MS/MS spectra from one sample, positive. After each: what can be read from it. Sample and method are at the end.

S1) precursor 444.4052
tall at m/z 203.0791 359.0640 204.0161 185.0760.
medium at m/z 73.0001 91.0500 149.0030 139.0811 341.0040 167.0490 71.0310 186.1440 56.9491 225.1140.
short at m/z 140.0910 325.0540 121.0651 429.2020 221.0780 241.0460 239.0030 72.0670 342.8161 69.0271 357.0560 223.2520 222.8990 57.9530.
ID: Ion formula probably C26H54NO4+. A better scan would help confirm this. Much of the strong signal is not assigned to this ion. Eluted at 29.0 min.

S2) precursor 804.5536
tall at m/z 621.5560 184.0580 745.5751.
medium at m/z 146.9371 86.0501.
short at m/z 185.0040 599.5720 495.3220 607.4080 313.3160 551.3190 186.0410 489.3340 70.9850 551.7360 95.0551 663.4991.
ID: Ion formula probably C44H80NNaO8P+. A better scan would help confirm this. Confidence 0.59. Eluted at 29.0 min.
Annotated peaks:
- 607.4080 C33H61NaO6P+ loss of C11H19NO2
- 599.5720 C39H76NaO2+
- 495.3220 C28H48O5P+
- 184.0580 C6H11NNaO4+

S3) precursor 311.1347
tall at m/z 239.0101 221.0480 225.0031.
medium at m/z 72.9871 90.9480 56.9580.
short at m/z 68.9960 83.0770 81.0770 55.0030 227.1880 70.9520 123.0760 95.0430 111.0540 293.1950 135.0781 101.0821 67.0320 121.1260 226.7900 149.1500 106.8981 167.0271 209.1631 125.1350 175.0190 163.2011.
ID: Likely siloxane background ion. A better scan would help confirm this. Confidence 0.93. Eluted at 29.1 min.

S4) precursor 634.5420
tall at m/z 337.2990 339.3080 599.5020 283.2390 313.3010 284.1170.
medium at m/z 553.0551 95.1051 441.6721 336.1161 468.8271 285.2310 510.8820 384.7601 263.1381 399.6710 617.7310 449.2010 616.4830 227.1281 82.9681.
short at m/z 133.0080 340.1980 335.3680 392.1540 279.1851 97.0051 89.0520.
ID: Neutral losses: H2O + NH3 to 599.5020. Eluted at 29.1 min.

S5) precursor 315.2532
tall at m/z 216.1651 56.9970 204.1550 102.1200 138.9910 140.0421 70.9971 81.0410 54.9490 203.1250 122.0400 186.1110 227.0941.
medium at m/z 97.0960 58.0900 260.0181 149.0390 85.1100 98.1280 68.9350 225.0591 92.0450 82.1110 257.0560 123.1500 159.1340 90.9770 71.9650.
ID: Ion formula probably C18H35O4+. Much of the strong signal is not assigned to this ion. Eluted at 29.1 min.

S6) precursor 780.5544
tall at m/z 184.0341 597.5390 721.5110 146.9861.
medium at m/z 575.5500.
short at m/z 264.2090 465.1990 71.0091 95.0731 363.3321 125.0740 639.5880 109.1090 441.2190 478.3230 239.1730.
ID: The ion is C44H79NO8P+. A better scan would help confirm this. Eluted at 29.1 min.

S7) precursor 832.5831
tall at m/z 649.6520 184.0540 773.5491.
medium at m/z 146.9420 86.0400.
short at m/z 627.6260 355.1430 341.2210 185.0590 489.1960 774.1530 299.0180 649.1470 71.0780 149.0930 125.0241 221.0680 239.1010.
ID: The ion is C46H84NNaO8P+. A better scan would help confirm this. Eluted at 29.1 min.

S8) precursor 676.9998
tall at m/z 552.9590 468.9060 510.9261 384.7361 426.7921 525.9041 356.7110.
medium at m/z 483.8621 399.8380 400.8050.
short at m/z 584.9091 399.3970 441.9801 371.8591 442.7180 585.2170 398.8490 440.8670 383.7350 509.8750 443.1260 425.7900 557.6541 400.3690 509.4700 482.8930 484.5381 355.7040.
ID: Likely inorganic or metal-containing ion. Confidence 0.65. Eluted at 29.1 min.

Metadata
Species: Homo sapiens
Acquired on: Orbitrap Eclipse
Study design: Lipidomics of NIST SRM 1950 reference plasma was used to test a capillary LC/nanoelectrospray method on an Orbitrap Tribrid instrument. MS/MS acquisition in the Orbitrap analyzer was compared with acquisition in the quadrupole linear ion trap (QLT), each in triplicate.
Method: MS/MS in quadrupole linear ion trap
Material: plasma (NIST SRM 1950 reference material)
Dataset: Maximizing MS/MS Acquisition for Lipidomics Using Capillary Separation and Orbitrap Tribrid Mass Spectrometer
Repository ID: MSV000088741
